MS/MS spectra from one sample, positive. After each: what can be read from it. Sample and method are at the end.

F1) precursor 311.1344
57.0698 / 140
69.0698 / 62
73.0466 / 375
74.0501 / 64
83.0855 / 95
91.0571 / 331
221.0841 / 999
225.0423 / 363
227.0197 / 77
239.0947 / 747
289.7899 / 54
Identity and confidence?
Likely siloxane background ion. Retention time: 43.4 min.

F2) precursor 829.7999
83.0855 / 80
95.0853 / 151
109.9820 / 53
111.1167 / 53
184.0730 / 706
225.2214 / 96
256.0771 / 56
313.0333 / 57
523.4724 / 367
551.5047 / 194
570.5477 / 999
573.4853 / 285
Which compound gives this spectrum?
Small ions: 111.1167 C8H15+, 95.0853 C7H11+, 83.0855 C6H11+. Retention time: 43.4 min.

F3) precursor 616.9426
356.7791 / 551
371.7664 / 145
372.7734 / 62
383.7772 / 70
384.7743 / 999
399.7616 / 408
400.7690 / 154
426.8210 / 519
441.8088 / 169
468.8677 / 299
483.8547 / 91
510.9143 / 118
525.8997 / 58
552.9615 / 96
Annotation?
Likely inorganic or metal-containing ion. Retention time: 43.5 min.

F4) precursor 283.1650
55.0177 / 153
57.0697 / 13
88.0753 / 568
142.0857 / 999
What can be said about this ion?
Ion formula probably C14H23N2O4+. Retention time: 43.5 min.
Peak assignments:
- 142.0857 = C7H12NO2+ loss of C7H11NO2
- 88.0753 = C4H10NO+ loss of C10H13NO3
- 55.0177 = C3H3O+

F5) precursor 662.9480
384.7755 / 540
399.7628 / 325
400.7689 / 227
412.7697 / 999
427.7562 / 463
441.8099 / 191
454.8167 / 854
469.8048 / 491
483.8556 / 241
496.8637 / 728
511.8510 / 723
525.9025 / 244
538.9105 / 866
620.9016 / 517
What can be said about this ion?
Likely inorganic or metal-containing ion. Retention time: 43.5 min.

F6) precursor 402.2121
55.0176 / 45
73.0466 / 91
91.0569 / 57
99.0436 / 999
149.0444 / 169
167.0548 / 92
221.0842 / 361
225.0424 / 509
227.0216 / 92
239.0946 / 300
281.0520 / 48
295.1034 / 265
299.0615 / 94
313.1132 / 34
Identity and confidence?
Likely siloxane background ion. Retention time: 43.5 min.

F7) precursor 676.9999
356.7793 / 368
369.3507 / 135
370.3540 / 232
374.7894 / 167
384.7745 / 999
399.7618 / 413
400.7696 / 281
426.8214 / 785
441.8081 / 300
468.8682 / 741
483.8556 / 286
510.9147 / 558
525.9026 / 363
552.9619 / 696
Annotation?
Likely inorganic or metal-containing ion. Retention time: 43.6 min.

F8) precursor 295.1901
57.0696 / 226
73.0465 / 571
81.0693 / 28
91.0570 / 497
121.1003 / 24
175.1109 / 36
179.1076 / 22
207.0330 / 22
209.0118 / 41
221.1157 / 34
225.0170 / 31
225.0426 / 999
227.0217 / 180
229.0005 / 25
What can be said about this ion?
Likely siloxane background ion. Retention time: 43.6 min.

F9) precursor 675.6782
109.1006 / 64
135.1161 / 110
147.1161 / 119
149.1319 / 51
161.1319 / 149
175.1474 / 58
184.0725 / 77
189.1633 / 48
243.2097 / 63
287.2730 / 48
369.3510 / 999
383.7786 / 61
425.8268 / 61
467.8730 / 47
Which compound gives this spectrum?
Formula candidates: C44H87N2O2+ 0.16; C49H87+ 0.14. Small ions: 161.1319 C12H17+, 149.1319 C11H17+, 147.1161 C11H15+, 135.1161 C10H15+, 109.1006 C8H13+. Retention time: 43.6 min.

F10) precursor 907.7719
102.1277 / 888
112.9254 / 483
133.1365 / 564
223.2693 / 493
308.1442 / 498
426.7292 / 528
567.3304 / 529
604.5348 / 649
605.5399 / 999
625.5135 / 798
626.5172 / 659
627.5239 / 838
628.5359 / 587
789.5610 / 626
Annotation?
Ion formula probably C57H104NaO6+. Some main peaks are unassigned, so the spectrum may be mixed. Retention time: 43.6 min.

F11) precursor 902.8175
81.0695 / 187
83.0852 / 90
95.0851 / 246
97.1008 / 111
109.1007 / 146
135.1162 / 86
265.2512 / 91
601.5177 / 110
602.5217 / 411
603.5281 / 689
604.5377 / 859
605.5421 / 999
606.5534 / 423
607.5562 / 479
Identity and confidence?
The ion is C57H108NO6+. Retention time: 43.6 min.

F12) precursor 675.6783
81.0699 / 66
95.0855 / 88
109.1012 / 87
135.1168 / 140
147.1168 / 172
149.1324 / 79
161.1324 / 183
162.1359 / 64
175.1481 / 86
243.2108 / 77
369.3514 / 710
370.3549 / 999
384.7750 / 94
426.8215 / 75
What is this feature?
Formula candidates: C44H87N2O2+ 0.17. Small ions: 161.1324 C12H17+, 149.1324 C11H17+, 147.1168 C11H15+, 135.1168 C10H15+, 109.1012 C8H13+, 95.0855 C7H11+, 81.0699 C6H9+. Retention time: 43.6 min.

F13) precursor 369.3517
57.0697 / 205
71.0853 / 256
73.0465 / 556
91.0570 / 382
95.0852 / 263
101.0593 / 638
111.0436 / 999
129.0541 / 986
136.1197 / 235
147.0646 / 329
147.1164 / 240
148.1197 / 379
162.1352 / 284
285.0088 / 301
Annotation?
The ion is C27H45+. Possibly formed in the source. Some main peaks are unassigned, so the spectrum may be mixed. Retention time: 43.6 min.

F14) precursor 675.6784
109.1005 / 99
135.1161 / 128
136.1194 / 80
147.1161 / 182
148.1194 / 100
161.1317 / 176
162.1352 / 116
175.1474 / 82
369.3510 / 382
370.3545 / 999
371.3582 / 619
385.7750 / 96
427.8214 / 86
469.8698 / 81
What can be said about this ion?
Small ions: 161.1317 C12H17+, 147.1161 C11H15+, 135.1161 C10H15+, 109.1005 C8H13+. Retention time: 43.6 min.

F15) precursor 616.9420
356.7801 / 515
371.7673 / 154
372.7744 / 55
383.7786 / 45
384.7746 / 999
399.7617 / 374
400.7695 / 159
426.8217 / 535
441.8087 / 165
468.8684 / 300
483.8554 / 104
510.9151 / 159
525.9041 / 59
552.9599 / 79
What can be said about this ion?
Likely inorganic or metal-containing ion. Retention time: 43.7 min.

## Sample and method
Source: Homo sapiens
Mass spectrometer: Orbitrap Eclipse
Material: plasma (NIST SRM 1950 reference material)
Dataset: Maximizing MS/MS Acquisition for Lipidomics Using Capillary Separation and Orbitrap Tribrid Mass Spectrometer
